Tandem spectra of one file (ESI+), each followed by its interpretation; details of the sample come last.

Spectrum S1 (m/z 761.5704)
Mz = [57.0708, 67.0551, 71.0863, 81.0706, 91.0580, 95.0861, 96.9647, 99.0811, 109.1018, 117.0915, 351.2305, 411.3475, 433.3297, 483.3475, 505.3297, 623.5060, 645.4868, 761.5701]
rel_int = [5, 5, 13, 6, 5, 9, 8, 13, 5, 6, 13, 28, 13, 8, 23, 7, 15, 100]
ion = ["C4H9+", "C5H7+", "C5H11+", "C6H9+", "", "C7H11+", "", "C6H11O+", "C8H13+", "C6H13O2+", "C22H32NaO2+", "", "C25H46NaO4+", "", "C31H46NaO4+", "", "C41H66NaO4+", "C47H78NaO6+ precursor"]
Call: Best ion formula, uncertain: C47H78NaO6+. Retention 14.5 min. Energy setting: 27.5.

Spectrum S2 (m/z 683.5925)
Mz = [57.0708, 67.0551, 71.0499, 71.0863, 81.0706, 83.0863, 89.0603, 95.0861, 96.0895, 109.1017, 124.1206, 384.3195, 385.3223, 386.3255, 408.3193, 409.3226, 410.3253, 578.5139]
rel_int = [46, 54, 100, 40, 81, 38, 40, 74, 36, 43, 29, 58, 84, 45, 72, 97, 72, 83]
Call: Best ion formula, uncertain: C40H79N2O6+. This ion alone may not settle the call. Retention 14.2 min. Energy setting: 27.5.

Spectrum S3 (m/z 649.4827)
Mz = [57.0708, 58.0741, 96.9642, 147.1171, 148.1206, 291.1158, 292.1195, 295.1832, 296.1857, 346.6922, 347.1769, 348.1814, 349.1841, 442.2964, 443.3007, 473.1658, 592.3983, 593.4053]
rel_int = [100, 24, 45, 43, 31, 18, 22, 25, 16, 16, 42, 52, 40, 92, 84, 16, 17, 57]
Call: Best ion formula, uncertain: C37H70KO6+. This ion alone may not settle the call. Retention 14.1 min. Energy setting: 27.5.

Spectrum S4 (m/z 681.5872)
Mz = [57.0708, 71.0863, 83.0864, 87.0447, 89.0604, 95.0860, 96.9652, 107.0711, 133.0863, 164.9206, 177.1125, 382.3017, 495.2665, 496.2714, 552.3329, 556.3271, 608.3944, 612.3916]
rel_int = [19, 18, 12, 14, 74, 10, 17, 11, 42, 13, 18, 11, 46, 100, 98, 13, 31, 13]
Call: Small ions: 133.0863 C6H13O3+, 107.0711 C4H11O3+, 95.0860 C7H11+, 89.0604 C4H9O2+, 87.0447 C4H7O2+, 83.0864 C6H11+, 71.0863 C5H11+. Retention 12.8 min. Energy setting: 27.5.

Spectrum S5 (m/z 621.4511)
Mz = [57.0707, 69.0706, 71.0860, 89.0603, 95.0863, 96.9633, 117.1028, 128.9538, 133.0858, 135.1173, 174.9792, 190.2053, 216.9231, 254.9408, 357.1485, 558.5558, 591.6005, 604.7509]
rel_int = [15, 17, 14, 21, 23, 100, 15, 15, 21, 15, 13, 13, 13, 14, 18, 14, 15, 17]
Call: Ion formula C35H66KO6+; adduct and structure open. This ion alone may not settle the call. Some main peaks are unassigned, so the spectrum may be mixed. Retention 12.6 min. Energy setting: 27.5.

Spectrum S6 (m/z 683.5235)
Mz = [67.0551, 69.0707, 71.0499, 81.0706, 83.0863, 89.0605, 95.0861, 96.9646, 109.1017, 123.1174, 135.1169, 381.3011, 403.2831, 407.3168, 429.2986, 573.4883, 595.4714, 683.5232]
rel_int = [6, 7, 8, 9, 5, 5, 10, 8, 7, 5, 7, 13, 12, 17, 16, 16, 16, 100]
ion = ["C5H7+", "C5H9+", "C4H7O+", "C6H9+", "C6H11+", "", "C7H11+", "", "C8H13+", "", "", "C23H41O4+", "C23H40NaO4+", "", "C25H42NaO4+", "C35H66NaO4+", "C37H64NaO4+ (C4H8O2 lost)", "C41H72NaO6+ precursor"]
Call: Ion C41H72NaO6+, likely [M+Na]+ of C41H72O6; structure open. Likely class: Glycerolipids. Estimated probability 0.89. Retention 12.8 min. Energy setting: 27.5.

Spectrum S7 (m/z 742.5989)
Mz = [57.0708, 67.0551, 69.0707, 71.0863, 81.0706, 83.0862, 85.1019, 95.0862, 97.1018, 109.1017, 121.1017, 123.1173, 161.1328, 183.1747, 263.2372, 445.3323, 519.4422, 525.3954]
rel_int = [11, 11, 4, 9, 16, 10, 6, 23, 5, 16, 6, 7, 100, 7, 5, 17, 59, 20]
ion = ["C4H9+", "C5H7+", "C5H9+", "C5H11+", "C6H9+", "C6H11+", "C6H13+", "C7H11+", "C7H13+", "C8H13+", "", "", "C12H17+", "C12H23O+", "", "C28H45O4+", "C33H59O4+", "C34H53O4+"]
Call: Best ion formula, uncertain: C46H80NO6+. Retention 13.8 min. Energy setting: 27.5.

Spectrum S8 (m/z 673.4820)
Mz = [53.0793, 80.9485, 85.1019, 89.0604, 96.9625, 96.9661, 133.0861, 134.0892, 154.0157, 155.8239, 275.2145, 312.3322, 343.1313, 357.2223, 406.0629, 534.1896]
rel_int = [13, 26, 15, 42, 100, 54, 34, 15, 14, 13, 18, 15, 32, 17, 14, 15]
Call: Ion formula C39H70KO6+; adduct and structure open. This ion alone may not settle the call. Some main peaks are unassigned, so the spectrum may be mixed. Retention 12.7 min. Energy setting: 27.5.

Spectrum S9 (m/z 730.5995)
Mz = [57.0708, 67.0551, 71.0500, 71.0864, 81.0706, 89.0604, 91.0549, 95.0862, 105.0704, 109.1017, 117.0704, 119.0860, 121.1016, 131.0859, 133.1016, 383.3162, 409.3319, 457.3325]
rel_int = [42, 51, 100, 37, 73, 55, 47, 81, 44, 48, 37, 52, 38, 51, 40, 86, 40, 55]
ion = ["C4H9+", "C5H7+", "C4H7O+", "C5H11+", "C6H9+", "", "C7H7+", "C7H11+", "C8H9+", "C8H13+", "C9H9+", "C9H11+", "", "C10H11+", "C10H13+", "", "", "C27H46NaO4+"]
Call: Best ion formula, uncertain: C43H81NNaO6+. This ion alone may not settle the call. Estimated probability 0.78. Retention 13.8 min. Energy setting: 27.5.

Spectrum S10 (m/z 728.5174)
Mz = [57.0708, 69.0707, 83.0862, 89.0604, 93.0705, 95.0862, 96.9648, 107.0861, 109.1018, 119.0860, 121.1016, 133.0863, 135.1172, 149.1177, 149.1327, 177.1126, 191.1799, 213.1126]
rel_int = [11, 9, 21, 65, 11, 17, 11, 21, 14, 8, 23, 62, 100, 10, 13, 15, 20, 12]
ion = ["C4H9+", "C5H9+", "C6H11+", "C4H9O2+", "C7H9+", "C7H11+", "", "C8H11+", "C8H13+", "C9H11+", "", "C6H13O3+", "", "C7H17O3+", "C11H17+", "C8H17O4+", "C14H23+", "C11H17O4+"]
Call: Best ion formula, uncertain: C36H74NO13+. The call may need more than this one scan. Estimated probability 0.81. Retention 12.6 min. Energy setting: 27.5.
Structure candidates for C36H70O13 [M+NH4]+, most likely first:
  0.12 CCCCCCCCCC(=O)OCCOCCOCCOCCOCCOCCOCCOCCOCCOCCOC(=O)CCCCC
  0.08 CCCCC(CC)C(=O)OCCOCCOCCOCCOCCOCCOCCOCCOCCOCCOC(=O)C(CC)CCCC
  0.04 CCCCCCCC(=O)OCCOCCOCCOCCOCCOCCOCCOCCOCCOCCOC(=O)C(CC)CCCC
  0.76 other

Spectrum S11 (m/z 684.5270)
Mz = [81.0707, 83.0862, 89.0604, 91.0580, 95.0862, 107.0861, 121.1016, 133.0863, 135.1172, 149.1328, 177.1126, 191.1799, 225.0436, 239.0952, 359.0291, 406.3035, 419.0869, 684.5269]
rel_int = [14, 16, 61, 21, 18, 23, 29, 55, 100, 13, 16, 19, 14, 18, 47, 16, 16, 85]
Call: Best ion formula, uncertain: C41H72NaO6+. The spectrum may be mixed. Retention 13.2 min. Energy setting: 27.5.

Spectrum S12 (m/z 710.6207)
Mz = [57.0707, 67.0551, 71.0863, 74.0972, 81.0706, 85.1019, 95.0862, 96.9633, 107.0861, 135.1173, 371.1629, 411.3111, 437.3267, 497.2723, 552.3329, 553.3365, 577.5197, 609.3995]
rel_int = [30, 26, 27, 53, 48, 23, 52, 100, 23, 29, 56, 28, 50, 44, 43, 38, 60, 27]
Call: Small ions: 107.0861 C8H11+, 95.0862 C7H11+, 85.1019 C6H13+, 81.0706 C6H9+, 74.0972 C4H12N+, 71.0863 C5H11+, 67.0551 C5H7+, 57.0707 C4H9+. Retention 14.2 min. Energy setting: 27.5.

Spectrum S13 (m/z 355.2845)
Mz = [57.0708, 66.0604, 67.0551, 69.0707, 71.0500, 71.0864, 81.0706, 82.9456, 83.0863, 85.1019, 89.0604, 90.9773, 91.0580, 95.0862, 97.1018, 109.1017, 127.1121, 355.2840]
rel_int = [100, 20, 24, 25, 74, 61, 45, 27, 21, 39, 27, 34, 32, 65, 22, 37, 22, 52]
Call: Formula candidates: C21H39O4+ 0.88. If right, neutral C21H38O4, [M+H]+. Assuming C21H39O4+: fragments: 127.1121 C8H15O+, 109.1017 C8H13+, 97.1018 C7H13+, 95.0862 C7H11+, 85.1019 C6H13+, 83.0863 C6H11+, 81.0706 C6H9+, 71.0864 C5H11+, 71.0500 C4H7O+, 69.0707 C5H9+, 67.0551 C5H7+, 57.0708 C4H9+. Retention 14.1 min. Energy setting: 27.5.

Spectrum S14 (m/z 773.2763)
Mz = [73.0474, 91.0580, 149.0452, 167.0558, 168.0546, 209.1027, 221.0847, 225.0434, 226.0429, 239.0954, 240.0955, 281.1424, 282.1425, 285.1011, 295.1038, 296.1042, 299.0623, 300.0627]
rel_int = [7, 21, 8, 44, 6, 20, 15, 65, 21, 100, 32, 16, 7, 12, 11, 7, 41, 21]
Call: Likely siloxane background ion. Estimated probability 0.95. Retention 14.7 min. Energy setting: 27.5.

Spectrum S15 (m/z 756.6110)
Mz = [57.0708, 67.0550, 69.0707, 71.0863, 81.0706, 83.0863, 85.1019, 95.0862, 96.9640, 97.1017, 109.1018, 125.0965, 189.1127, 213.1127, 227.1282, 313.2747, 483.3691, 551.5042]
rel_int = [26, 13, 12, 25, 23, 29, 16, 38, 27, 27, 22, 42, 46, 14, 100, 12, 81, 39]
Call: Small ions: 125.0965 C8H13O+, 109.1018 C8H13+, 97.1017 C7H13+, 95.0862 C7H11+, 85.1019 C6H13+, 83.0863 C6H11+, 81.0706 C6H9+, 71.0863 C5H11+, 69.0707 C5H9+, 67.0550 C5H7+. Retention 13.4 min. Energy setting: 27.5.

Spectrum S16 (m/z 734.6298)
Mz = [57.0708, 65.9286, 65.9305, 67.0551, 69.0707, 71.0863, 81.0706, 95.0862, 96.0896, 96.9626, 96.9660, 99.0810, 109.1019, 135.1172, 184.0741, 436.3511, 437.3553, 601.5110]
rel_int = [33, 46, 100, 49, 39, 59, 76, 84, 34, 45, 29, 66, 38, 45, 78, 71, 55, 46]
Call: Small ions: 109.1019 C8H13+, 99.0810 C6H11O+, 95.0862 C7H11+, 81.0706 C6H9+, 71.0863 C5H11+, 69.0707 C5H9+, 67.0551 C5H7+, 57.0708 C4H9+. Retention 14.1 min. Energy setting: 27.5.

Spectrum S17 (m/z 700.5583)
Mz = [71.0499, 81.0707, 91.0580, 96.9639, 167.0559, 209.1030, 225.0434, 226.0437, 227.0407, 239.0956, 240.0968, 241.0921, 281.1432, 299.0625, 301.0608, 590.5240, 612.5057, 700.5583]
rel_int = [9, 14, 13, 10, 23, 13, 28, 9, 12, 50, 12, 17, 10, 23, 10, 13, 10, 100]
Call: Best ion formula, uncertain: C42H76NaO6+. The selected precursor is its M+1 isotope peak. Retention 14.6 min. Energy setting: 27.5.

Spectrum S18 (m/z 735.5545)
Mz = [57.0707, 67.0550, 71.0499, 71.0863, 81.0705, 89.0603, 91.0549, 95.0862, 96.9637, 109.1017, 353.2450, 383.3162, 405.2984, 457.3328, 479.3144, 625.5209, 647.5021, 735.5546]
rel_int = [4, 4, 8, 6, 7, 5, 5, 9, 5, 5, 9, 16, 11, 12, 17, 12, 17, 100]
ion = ["C4H9+", "C5H7+", "C4H7O+", "C5H11+", "C6H9+", "", "C7H7+", "C7H11+", "", "C8H13+", "", "", "C23H42NaO4+", "", "C29H44NaO4+", "", "C41H68NaO4+ (C4H8O2 lost)", "C45H76NaO6+ precursor"]
Call: Best ion formula, uncertain: C45H76NaO6+. Retention 13.8 min. Energy setting: 27.5.

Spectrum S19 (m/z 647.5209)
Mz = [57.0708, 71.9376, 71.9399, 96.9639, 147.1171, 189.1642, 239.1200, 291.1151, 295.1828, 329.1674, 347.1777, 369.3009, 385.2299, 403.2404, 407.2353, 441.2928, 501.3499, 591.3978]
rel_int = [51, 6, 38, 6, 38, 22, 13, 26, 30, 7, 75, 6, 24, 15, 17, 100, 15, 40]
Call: Ion formula C38H72NaO6+; adduct and structure open. This ion alone may not settle the call. The spectrum may be mixed. Retention 14.6 min. Energy setting: 27.5.

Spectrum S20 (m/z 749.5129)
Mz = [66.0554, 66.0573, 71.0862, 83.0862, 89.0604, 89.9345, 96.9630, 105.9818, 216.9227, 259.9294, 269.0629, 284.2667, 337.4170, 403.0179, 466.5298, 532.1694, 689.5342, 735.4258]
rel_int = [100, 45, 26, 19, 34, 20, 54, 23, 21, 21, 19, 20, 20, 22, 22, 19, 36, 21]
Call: Small ions: 89.0604 C4H9O2+, 83.0862 C6H11+, 71.0862 C5H11+. Retention 13.4 min. Energy setting: 27.5.

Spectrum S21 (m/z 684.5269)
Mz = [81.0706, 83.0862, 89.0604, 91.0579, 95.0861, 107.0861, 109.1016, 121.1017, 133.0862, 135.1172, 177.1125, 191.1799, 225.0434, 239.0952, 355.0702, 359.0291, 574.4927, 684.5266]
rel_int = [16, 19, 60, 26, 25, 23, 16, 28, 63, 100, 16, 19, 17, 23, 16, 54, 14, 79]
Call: Best ion formula, uncertain: C41H72NaO6+. The spectrum may be mixed. Retention 12.7 min. Energy setting: 27.5.

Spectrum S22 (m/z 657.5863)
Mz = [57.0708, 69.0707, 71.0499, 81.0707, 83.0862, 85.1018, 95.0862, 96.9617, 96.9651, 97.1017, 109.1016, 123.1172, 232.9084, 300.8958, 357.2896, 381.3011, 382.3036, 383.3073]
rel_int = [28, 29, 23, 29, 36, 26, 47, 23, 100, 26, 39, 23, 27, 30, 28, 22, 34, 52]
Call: Small ions: 109.1016 C8H13+, 97.1017 C7H13+, 95.0862 C7H11+, 85.1018 C6H13+, 83.0862 C6H11+, 81.0707 C6H9+, 71.0499 C4H7O+, 69.0707 C5H9+. Retention 14.2 min. Energy setting: 27.5.

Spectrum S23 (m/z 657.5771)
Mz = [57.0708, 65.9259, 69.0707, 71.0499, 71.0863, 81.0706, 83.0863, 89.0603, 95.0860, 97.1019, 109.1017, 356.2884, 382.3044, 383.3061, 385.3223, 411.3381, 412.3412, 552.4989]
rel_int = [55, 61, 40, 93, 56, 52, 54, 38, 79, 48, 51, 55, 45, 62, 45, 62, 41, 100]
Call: Small ions: 109.1017 C8H13+, 97.1019 C7H13+, 95.0860 C7H11+, 89.0603 C4H9O2+, 83.0863 C6H11+, 81.0706 C6H9+, 71.0863 C5H11+, 71.0499 C4H7O+, 69.0707 C5H9+, 57.0708 C4H9+. Retention 14.0 min. Energy setting: 27.5.

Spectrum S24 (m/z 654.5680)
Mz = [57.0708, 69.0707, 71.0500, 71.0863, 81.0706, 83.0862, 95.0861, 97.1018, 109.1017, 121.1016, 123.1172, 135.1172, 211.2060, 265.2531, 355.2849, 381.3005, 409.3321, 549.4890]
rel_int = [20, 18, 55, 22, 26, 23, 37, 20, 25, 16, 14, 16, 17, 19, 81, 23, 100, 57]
ion = ["C4H9+", "C5H9+", "C4H7O+", "C5H11+", "C6H9+", "C6H11+", "C7H11+", "C7H13+", "C8H13+", "", "", "", "C14H27O+", "C18H33O+", "C21H39O4+", "C23H41O4+", "C25H45O4+", "C35H65O4+"]
Call: Best ion formula, uncertain: C39H76NO6+. Retention 13.9 min. Energy setting: 27.5.

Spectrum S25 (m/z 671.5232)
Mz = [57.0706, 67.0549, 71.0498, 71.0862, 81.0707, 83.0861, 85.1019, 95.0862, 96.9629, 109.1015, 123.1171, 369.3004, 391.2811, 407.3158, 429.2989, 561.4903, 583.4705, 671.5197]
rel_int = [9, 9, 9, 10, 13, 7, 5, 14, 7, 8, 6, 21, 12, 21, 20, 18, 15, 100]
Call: Small ions: 109.1015 C8H13+, 95.0862 C7H11+, 85.1019 C6H13+, 83.0861 C6H11+, 81.0707 C6H9+, 71.0862 C5H11+, 71.0498 C4H7O+, 67.0549 C5H7+, 57.0706 C4H9+. Retention 13.5 min. Energy setting: 27.5.

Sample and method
Species: Homo sapiens
Acquired on: Thermo Q Exactive Orbitrap
Study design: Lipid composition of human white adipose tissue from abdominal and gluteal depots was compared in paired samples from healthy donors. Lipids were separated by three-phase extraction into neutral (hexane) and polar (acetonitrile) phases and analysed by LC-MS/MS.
Clinical group: healthy
Extract: hexane phase (neutral lipids)
Material: adipose tissue
This injection: extraction phase: HEX; sample source: Abdominal WAT
Project: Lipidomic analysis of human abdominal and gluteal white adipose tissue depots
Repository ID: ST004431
